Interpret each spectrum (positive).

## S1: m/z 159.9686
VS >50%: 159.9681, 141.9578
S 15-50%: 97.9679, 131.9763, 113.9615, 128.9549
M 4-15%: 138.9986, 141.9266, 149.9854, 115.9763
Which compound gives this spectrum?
Likely inorganic or metal-containing ion. (p = 0.80). tR 67 s.

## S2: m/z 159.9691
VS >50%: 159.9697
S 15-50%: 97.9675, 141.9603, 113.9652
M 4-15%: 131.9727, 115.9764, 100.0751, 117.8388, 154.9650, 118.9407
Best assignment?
Likely inorganic or metal-containing ion. (p = 0.80). tR 68 s.

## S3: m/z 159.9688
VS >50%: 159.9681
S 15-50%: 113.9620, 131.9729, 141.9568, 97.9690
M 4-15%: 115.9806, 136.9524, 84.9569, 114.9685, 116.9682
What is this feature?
Likely inorganic or metal-containing ion. (p = 0.80). tR 71 s.

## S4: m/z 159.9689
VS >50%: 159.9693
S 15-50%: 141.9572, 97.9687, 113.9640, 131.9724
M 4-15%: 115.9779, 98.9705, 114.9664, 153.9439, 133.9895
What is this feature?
Likely inorganic or metal-containing ion. (p = 0.80). tR 72 s.

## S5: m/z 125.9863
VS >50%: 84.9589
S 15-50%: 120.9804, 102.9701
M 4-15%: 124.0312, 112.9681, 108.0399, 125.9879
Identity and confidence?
Reads as calcium adduct ion (CaC3H4NO2+). (p = 0.65). tR 74 s.

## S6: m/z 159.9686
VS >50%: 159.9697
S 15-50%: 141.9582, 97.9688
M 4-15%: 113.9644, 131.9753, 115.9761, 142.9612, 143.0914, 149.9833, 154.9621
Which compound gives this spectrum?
Likely inorganic or metal-containing ion. A better scan would help confirm this. (p = 0.76). tR 75 s.

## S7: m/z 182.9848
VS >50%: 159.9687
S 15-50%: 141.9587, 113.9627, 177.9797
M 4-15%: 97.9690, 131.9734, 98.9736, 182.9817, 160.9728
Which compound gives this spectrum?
Likely inorganic or metal-containing ion. (p = 0.80). tR 76 s.

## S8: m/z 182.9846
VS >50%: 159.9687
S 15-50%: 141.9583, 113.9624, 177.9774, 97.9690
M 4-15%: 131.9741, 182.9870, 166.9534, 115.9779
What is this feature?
Likely inorganic or metal-containing ion. (p = 0.80). tR 77 s.

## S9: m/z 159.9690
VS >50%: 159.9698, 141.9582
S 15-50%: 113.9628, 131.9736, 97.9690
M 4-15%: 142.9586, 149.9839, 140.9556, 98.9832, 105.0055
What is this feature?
Likely inorganic or metal-containing ion. (p = 0.80). tR 77 s.

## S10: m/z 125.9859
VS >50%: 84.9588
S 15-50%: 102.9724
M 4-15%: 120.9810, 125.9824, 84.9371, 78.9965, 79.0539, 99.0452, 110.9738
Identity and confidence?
Reads as calcium adduct ion (CaC3H4NO2+). (p = 0.65). tR 78 s.

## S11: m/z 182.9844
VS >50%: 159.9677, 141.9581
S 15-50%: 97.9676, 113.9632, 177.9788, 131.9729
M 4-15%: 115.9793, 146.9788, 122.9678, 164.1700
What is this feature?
Likely inorganic or metal-containing ion. (p = 0.80). tR 78 s.

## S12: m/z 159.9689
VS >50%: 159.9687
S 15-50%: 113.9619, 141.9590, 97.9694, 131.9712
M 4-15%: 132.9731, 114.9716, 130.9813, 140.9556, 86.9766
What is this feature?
Likely inorganic or metal-containing ion. (p = 0.80). tR 79 s.

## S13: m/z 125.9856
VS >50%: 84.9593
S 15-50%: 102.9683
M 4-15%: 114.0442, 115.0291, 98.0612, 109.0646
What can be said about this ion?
Reads as calcium adduct ion (CaC3H4NO2+). (p = 0.65). tR 80 s.

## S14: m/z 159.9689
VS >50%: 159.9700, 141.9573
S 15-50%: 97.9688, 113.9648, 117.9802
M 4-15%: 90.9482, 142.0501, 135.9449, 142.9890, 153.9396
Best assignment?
Likely inorganic or metal-containing ion. (p = 0.80). tR 80 s.

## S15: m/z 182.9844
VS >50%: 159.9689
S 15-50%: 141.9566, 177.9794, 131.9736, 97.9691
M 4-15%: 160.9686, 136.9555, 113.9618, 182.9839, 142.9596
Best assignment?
Likely inorganic or metal-containing ion. (p = 0.80). tR 81 s.

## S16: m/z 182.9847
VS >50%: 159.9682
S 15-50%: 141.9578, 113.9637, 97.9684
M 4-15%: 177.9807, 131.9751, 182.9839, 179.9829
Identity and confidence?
Likely inorganic or metal-containing ion. (p = 0.80). tR 82 s.

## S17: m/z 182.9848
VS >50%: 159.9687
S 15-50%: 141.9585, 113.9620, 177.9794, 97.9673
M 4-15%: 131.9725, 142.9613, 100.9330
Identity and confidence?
Likely inorganic or metal-containing ion. (p = 0.80). tR 83 s.

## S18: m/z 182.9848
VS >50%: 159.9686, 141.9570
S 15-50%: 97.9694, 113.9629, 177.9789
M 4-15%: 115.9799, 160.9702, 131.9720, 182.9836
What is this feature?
Likely inorganic or metal-containing ion. (p = 0.80). tR 84 s.

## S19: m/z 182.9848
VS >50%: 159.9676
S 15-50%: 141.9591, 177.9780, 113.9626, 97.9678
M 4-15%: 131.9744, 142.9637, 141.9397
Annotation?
Likely inorganic or metal-containing ion. (p = 0.80). tR 84 s.

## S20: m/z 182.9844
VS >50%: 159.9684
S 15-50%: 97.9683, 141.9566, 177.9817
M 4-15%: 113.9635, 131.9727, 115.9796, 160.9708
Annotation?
Likely inorganic or metal-containing ion. (p = 0.80). tR 86 s.

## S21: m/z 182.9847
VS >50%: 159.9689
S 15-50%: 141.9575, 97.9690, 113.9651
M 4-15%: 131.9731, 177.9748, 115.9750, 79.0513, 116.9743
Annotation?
Likely inorganic or metal-containing ion. (p = 0.80). tR 88 s.

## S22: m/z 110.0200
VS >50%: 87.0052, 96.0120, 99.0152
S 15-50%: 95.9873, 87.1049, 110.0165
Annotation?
Reads as magnesium adduct ion (MgC2H7O2Na+). A better scan would help confirm this. (p = 0.78). tR 91 s.

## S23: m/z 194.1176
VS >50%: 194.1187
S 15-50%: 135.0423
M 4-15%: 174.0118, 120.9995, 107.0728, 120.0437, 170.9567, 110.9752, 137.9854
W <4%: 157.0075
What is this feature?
C11H16NO2+; most likely C11H15NO2 as [M+H]+. No structure assigned. tR 91 s.

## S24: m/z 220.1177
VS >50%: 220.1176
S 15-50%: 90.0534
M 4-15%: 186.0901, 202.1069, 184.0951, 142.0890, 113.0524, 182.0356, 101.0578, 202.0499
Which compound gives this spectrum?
C9H18NO5+; most likely C9H17NO5 as [M+H]+. No structure assigned. tR 92 s.

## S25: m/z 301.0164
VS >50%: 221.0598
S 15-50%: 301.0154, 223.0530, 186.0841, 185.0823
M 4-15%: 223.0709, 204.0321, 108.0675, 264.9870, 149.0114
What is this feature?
Tentative formulas, best first: C10H10ClN4O3S+ 0.08. Neutral losses: SO3 to 221.0598. tR 93 s.

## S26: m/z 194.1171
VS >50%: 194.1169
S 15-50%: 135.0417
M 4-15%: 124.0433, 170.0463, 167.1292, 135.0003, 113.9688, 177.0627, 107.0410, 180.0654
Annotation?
Ion formula C11H16NO2+; adduct and structure open. A better scan would help confirm this. tR 94 s.

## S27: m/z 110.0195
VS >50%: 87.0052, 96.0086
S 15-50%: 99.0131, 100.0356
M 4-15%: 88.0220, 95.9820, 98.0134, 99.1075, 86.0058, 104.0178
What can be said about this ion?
Reads as magnesium adduct ion (MgC2H7O2Na+). (p = 0.81). tR 94 s.

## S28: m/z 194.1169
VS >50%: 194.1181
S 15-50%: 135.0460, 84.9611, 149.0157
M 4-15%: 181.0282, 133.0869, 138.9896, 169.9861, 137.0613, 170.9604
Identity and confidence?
Best ion formula, uncertain: C11H16NO2+. A better scan would help confirm this. Much of the strong signal is not assigned to this ion. tR 95 s.

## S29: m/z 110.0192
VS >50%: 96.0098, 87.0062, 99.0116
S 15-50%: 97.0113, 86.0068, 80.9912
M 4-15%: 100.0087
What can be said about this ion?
Reads as magnesium adduct ion (MgC2H7O2Na+). (p = 0.81). tR 96 s.

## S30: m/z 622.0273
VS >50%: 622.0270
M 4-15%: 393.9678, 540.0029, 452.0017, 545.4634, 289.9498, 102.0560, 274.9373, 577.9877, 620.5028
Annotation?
Unknown. tR 96 s.

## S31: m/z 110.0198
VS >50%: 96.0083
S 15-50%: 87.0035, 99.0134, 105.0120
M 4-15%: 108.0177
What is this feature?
Reads as magnesium adduct ion (MgC2H7O2Na+). A better scan would help confirm this. (p = 0.80). tR 97 s.

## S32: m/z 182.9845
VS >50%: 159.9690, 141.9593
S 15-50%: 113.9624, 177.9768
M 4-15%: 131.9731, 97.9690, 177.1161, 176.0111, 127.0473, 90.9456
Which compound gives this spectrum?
Likely inorganic or metal-containing ion. (p = 0.80). tR 100 s.

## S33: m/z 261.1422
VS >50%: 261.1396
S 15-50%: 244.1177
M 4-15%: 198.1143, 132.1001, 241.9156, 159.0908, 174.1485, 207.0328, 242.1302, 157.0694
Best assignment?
Neutral losses: C5H7NO3 to 132.1001. tR 101 s.

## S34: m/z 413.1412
VS >50%: 281.0973 [C9H17N2O8+], 136.0605 [C4H10NO4+]
S 15-50%: 162.0397 [C5H8NO5+]
M 4-15%: 413.1408 [C15H21N6O8+ (precursor)], 282.0984, 163.0420, 294.0829 [C11H12N5O5+], 119.0350
Which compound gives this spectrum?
[M+H]+ of C15H20N6O8; best candidate, uncertain: N6-Threonylcarbamoyladenosine, CC(O)C(NC(=O)Nc1ncnc2c1ncn2C1OC(CO)C(O)C1O)C(=O)O. Likely class: Purine nucleosides. (p = 0.63). tR 101 s.
Candidates for C15H20N6O8 [M+H]+, with the chance of each: N6-Threonylcarbamoyladenosine, CC(O)C(NC(=O)Nc1ncnc2c1ncn2C1OC(CO)C(O)C1O)C(=O)O 0.63; none of these 0.37

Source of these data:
Species: Mus musculus
Mass spectrometer: maXis
Study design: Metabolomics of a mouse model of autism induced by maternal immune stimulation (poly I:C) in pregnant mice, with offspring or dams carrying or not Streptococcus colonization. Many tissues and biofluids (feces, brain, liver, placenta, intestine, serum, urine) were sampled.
This injection: material: fluid; treatment: poly I:C, Streptococcus
Data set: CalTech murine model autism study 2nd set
